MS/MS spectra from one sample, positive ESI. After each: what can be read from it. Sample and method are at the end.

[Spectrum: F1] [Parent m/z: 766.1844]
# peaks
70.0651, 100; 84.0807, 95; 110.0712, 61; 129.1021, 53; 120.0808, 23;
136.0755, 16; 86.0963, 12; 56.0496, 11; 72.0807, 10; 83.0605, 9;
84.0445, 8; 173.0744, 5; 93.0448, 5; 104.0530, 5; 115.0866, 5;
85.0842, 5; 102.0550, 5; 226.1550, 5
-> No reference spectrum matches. No formula scored well. Small ions: 136.0755 C8H10NO+, 129.1021 C6H13N2O+, 120.0808 C8H10N+, 110.0712 C5H8N3+, 93.0448 C5H5N2+, 86.0963 C5H12N+, 84.0807 C5H10N+, 84.0445 C4H6NO+, 83.0605 C4H7N2+, 72.0807 C4H10N+, 70.0651 C4H8N+, 56.0496 C3H6N+. Commonly read as 136.0755 (tyrosine immonium), 120.0808 (phenylalanine immonium), 110.0712 (histidine immonium), though other structures fit. Retention 3.8 min.

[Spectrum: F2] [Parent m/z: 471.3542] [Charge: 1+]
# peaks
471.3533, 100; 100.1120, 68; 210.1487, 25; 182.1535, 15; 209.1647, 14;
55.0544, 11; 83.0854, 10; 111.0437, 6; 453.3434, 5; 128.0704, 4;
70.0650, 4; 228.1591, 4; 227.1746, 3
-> Tentatively NCCCCCCNC(=O)CCCCC(=O)NCCCCCCNC(=O)CCCCC(=O)O (C24H46N4O5, [M+H]+). (p = 0.64). Retention 3.8 min.
Chance of each structure for C24H46N4O5 [M+H]+: NCCCCCCNC(=O)CCCCC(=O)NCCCCCCNC(=O)CCCCC(=O)O: 0.64; not listed: 0.36
Peak assignments: m/z 55.0544 C4H7+; m/z 70.0650 C4H8N+; m/z 83.0854 C6H11+; m/z 100.1120 C6H14N+; m/z 111.0437 C6H7O2+; m/z 128.0704 C6H10NO2+; m/z 182.1535 C11H20NO+; m/z 209.1647 C12H21N2O+; m/z 210.1487 C12H20NO2+; m/z 227.1746 C12H23N2O2+; m/z 228.1591 C12H22NO3+; m/z 453.3434 C24H45N4O4+ (loss of H2O); m/z 471.3533 C24H47N4O5+ precursor

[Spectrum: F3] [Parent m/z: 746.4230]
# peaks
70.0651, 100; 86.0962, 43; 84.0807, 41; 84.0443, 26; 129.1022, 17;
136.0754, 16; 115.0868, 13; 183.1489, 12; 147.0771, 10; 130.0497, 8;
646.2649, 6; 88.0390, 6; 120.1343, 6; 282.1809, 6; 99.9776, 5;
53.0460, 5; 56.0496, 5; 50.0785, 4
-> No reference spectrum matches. No formula scored well. Small ions: 136.0754 C8H10NO+, 130.0497 C5H8NO3+, 129.1022 C6H13N2O+, 115.0868 C5H11N2O+, 88.0390 C3H6NO2+, 86.0962 C5H12N+, 84.0807 C5H10N+, 84.0443 C4H6NO+, 70.0651 C4H8N+. Commonly read as 136.0754 (tyrosine immonium), 86.0962 (leucine or isoleucine immonium), 84.0807 (lysine or pipecolate immonium), though other structures fit. Retention 3.8 min.

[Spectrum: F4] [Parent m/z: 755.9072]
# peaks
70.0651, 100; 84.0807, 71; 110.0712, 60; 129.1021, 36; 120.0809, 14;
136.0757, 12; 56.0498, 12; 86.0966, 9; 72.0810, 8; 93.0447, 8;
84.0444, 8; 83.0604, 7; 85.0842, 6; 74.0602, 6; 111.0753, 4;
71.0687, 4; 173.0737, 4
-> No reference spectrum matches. No formula scored well. Small ions: 136.0757 C8H10NO+, 129.1021 C6H13N2O+, 120.0809 C8H10N+, 110.0712 C5H8N3+, 93.0447 C5H5N2+, 86.0966 C5H12N+, 84.0807 C5H10N+, 84.0444 C4H6NO+, 83.0604 C4H7N2+, 74.0602 C3H8NO+, 72.0810 C4H10N+, 70.0651 C4H8N+, 56.0498 C3H6N+. Commonly read as 110.0712 (histidine immonium), 84.0807 (lysine or pipecolate immonium), 70.0651 (proline immonium), though other structures fit. Retention 3.9 min.

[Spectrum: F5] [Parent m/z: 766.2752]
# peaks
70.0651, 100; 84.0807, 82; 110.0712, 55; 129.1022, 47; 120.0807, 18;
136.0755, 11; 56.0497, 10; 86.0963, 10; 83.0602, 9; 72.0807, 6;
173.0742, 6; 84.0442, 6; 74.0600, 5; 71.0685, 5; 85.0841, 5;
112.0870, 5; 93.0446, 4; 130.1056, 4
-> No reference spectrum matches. No formula scored well. Small ions: 136.0755 C8H10NO+, 129.1022 C6H13N2O+, 120.0807 C8H10N+, 110.0712 C5H8N3+, 86.0963 C5H12N+, 84.0807 C5H10N+, 84.0442 C4H6NO+, 83.0602 C4H7N2+, 74.0600 C3H8NO+, 72.0807 C4H10N+, 70.0651 C4H8N+, 56.0497 C3H6N+. Commonly read as 120.0807 (phenylalanine immonium), 110.0712 (histidine immonium), 84.0807 (lysine or pipecolate immonium), though other structures fit. Retention 3.8 min.

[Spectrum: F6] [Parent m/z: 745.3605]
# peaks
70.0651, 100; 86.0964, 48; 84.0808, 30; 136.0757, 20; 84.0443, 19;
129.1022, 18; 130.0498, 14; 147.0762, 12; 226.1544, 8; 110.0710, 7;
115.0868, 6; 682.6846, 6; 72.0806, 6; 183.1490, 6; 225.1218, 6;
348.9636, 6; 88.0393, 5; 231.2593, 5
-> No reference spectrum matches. No formula scored well. Small ions: 147.0762 C5H11N2O3+, 136.0757 C8H10NO+, 130.0498 C5H8NO3+, 129.1022 C6H13N2O+, 115.0868 C5H11N2O+, 110.0710 C5H8N3+, 88.0393 C3H6NO2+, 86.0964 C5H12N+, 84.0808 C5H10N+, 84.0443 C4H6NO+, 72.0806 C4H10N+, 70.0651 C4H8N+. Commonly read as 136.0757 (tyrosine immonium), 86.0964 (leucine or isoleucine immonium), 84.0808 (lysine or pipecolate immonium), though other structures fit. Retention 3.8 min.

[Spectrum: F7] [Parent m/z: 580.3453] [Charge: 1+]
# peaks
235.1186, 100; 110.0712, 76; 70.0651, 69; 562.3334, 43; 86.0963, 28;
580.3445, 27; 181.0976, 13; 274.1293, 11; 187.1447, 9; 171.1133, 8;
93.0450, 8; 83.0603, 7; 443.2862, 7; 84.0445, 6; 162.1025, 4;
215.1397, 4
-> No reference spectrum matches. Formula candidates: C27H46N7O7+ 0.23. Neutral losses: H2O to 562.3334. Small ions: 110.0712 C5H8N3+, 93.0450 C5H5N2+, 86.0963 C5H12N+, 84.0445 C4H6NO+, 83.0603 C4H7N2+, 70.0651 C4H8N+. Commonly read as 110.0712 (histidine immonium), 86.0963 (leucine or isoleucine immonium), 70.0651 (proline immonium), though other structures fit. Retention 3.9 min.

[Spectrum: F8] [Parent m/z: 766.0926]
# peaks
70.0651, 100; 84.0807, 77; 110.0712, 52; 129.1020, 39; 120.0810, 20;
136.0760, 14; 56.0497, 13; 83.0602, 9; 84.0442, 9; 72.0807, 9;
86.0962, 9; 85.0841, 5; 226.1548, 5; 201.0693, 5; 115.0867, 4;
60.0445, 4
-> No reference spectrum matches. No formula scored well. Small ions: 136.0760 C8H10NO+, 129.1020 C6H13N2O+, 120.0810 C8H10N+, 110.0712 C5H8N3+, 86.0962 C5H12N+, 84.0807 C5H10N+, 84.0442 C4H6NO+, 83.0602 C4H7N2+, 72.0807 C4H10N+, 70.0651 C4H8N+, 56.0497 C3H6N+. Commonly read as 120.0810 (phenylalanine immonium), 110.0712 (histidine immonium), 84.0807 (lysine or pipecolate immonium), though other structures fit. Retention 3.8 min.

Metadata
Source: Mus musculus
MS platform: Q Exactive
Preparation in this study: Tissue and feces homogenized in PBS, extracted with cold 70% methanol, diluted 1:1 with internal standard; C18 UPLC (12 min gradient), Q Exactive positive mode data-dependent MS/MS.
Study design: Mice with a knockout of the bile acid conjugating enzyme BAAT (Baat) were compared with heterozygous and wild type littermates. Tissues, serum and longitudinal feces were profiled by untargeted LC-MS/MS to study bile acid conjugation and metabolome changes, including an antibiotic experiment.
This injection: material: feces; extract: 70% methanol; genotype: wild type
Title: BAAT knockout mouse metabolome
Tags: Mouse, bile acid, BAAT
MassIVE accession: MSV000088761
